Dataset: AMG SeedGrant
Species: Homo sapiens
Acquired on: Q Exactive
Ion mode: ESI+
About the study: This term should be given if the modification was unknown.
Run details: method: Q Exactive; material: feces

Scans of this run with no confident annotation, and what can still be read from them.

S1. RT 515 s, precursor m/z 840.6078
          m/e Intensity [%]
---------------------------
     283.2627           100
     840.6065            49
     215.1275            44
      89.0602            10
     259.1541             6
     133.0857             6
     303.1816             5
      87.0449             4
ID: By mass alone: 89.0602 C4H9O2+. Formula: undetermined. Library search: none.

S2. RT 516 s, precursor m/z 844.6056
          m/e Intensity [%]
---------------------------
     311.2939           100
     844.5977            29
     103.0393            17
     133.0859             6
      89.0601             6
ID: By mass alone: 103.0393 C4H7O3+, 89.0601 C4H9O2+. Formula: undetermined. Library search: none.

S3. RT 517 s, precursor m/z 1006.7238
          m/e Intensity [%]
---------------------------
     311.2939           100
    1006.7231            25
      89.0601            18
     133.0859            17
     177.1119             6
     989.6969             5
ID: By mass alone: 89.0601 C4H9O2+. Possible markers: 89.0601 (polyethylene glycol unit). Formula: undetermined. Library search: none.

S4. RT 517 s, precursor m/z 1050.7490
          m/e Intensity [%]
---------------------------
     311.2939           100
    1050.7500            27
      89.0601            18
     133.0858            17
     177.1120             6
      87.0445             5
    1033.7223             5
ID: By mass alone: 89.0601 C4H9O2+. Possible markers: 89.0601 (polyethylene glycol unit). Formula: undetermined. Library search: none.

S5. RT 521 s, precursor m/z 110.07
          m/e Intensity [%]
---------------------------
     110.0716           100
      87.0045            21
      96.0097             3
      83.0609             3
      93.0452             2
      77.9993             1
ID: By mass alone: 93.0452 C5H5N2+, 83.0609 C4H7N2+. Formula: undetermined. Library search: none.

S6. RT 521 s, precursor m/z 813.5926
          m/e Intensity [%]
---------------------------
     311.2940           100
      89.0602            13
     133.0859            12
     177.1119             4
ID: By mass alone: 89.0602 C4H9O2+. Formula: undetermined. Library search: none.

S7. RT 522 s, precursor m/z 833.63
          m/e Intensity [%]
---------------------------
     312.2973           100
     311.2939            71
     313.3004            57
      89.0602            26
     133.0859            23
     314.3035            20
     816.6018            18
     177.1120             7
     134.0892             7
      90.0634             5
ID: By mass alone: 89.0602 C4H9O2+. Possible markers: 89.0602 (polyethylene glycol unit). Formula: undetermined. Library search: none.

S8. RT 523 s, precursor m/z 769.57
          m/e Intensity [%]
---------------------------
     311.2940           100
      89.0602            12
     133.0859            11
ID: By mass alone: 89.0602 C4H9O2+. Formula: undetermined. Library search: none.

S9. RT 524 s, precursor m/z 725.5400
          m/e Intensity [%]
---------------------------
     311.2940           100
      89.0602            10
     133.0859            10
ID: By mass alone: 89.0602 C4H9O2+. Formula: undetermined. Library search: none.

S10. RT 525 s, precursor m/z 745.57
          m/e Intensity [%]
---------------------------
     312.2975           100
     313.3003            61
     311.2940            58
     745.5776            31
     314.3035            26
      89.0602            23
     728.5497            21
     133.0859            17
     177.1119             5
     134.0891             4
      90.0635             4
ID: By mass alone: 89.0602 C4H9O2+. Possible markers: 89.0602 (polyethylene glycol unit). Formula: undetermined. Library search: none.

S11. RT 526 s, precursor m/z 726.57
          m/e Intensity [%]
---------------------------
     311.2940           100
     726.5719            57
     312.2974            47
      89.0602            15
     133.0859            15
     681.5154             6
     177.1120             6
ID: By mass alone: 89.0602 C4H9O2+. Formula: undetermined. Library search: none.

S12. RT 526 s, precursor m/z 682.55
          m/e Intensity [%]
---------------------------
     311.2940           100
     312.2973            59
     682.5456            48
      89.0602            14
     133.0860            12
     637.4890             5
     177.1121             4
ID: By mass alone: 89.0602 C4H9O2+. Formula: undetermined. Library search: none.

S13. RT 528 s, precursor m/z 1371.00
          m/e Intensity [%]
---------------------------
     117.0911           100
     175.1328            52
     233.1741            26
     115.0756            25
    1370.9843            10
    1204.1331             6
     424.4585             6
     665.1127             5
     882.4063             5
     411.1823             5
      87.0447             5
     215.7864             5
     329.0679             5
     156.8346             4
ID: By mass alone: 117.0911 C6H13O2+, 115.0756 C6H11O2+. Formula: undetermined. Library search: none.

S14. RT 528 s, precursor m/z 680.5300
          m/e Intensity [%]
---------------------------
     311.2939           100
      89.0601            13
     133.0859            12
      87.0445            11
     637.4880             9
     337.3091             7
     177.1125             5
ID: By mass alone: 89.0601 C4H9O2+, 87.0445 C4H7O2+. Formula: undetermined. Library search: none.

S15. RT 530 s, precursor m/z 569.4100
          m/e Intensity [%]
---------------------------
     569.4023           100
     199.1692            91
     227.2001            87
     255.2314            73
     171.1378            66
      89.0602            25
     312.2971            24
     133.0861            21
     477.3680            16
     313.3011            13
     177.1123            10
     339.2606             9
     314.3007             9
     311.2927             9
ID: By mass alone: 89.0602 C4H9O2+. Possible markers: 89.0602 (polyethylene glycol unit). Formula: undetermined. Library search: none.

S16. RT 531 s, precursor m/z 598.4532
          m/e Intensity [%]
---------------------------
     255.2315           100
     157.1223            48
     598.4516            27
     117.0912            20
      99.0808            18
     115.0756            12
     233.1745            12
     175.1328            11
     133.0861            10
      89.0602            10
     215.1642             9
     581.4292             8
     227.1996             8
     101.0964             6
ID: By mass alone: 157.1223 C9H17O2+, 117.0912 C6H13O2+, 115.0756 C6H11O2+, 101.0964 C6H13O+, 99.0808 C6H11O+, 89.0602 C4H9O2+. Formula: undetermined. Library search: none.

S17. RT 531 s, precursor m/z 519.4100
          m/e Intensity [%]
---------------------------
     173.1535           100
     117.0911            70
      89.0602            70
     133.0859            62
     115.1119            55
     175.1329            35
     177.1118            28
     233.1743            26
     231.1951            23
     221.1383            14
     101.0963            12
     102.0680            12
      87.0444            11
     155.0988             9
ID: By mass alone: 117.0911 C6H13O2+, 115.1119 C7H15O+, 101.0963 C6H13O+, 89.0602 C4H9O2+, 87.0444 C4H7O2+. Possible markers: 89.0602 (polyethylene glycol unit). Formula: undetermined. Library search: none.

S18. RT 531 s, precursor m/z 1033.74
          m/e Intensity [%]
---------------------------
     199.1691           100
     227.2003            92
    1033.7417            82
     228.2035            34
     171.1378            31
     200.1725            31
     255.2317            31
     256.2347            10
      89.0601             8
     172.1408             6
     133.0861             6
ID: By mass alone: 89.0601 C4H9O2+. Formula: undetermined. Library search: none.

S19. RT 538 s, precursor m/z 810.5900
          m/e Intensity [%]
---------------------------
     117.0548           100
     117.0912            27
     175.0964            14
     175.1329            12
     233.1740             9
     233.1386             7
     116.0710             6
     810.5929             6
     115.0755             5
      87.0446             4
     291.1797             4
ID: By mass alone: 117.0912 C6H13O2+, 117.0548 C5H9O3+, 116.0710 C5H10NO2+, 115.0755 C6H11O2+. Formula: undetermined. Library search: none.

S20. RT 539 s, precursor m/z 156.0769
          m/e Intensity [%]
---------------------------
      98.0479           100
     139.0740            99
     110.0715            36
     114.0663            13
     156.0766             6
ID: By mass alone: 114.0663 C4H8N3O+, 110.0715 C5H8N3+. Possible markers: 110.0715 (histidine immonium). Formula: undetermined. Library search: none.

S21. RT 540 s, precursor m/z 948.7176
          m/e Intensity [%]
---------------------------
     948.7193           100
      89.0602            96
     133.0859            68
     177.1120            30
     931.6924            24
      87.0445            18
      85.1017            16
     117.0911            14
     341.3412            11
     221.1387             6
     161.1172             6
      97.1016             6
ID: By mass alone: 161.1172 C8H17O3+, 117.0911 C6H13O2+, 97.1016 C7H13+, 89.0602 C4H9O2+, 87.0445 C4H7O2+, 85.1017 C6H13+. Possible markers: 89.0602 (polyethylene glycol unit). Formula: undetermined. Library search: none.

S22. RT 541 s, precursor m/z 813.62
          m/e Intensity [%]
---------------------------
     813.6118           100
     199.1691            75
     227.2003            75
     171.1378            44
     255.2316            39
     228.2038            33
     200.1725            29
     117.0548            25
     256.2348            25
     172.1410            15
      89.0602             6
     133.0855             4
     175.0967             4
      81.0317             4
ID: By mass alone: 117.0548 C5H9O3+, 89.0602 C4H9O2+. Formula: undetermined. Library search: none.

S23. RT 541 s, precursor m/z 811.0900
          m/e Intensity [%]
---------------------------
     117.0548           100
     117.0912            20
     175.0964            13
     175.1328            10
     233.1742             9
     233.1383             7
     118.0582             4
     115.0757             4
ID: By mass alone: 117.0912 C6H13O2+, 117.0548 C5H9O3+. Formula: undetermined. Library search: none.

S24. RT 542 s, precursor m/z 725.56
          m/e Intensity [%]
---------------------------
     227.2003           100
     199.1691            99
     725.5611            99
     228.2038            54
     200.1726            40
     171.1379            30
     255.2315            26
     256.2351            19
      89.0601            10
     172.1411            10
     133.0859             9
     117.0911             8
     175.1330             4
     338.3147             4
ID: Tentatively CCCCCCCCCCCC(=O)OCCOCCOCCOCCOCCOCCOCCOCCOC(=O)CCCCCCCCC or a related isomer (C38H74O11, [M+NH4]+). What was isolated is the M+1 isotope of that ion. Confidence 0.50.

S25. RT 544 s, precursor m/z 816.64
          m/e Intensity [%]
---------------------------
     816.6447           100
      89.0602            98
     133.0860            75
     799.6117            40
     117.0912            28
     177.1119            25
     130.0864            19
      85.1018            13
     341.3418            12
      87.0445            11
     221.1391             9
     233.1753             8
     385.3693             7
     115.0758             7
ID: By mass alone: 130.0864 C6H12NO2+, 117.0912 C6H13O2+, 115.0758 C6H11O2+, 89.0602 C4H9O2+, 87.0445 C4H7O2+, 85.1018 C6H13+. Possible markers: 89.0602 (polyethylene glycol unit). Formula: undetermined. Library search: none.

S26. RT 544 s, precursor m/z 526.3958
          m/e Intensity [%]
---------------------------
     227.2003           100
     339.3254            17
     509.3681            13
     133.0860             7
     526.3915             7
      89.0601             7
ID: By mass alone: 89.0601 C4H9O2+. Formula: undetermined. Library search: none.

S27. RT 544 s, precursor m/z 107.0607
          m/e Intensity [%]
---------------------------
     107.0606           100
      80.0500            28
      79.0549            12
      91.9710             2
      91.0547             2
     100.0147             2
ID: By mass alone: 80.0500 C5H6N+, 79.0549 C6H7+. Formula: undetermined. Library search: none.

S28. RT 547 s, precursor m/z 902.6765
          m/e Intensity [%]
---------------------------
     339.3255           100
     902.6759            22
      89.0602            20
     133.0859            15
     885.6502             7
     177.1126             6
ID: By mass alone: 89.0602 C4H9O2+. Possible markers: 89.0602 (polyethylene glycol unit). Formula: undetermined. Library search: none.

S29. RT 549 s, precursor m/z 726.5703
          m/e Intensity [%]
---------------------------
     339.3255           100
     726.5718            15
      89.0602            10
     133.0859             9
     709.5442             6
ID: By mass alone: 89.0602 C4H9O2+. Formula: undetermined. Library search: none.
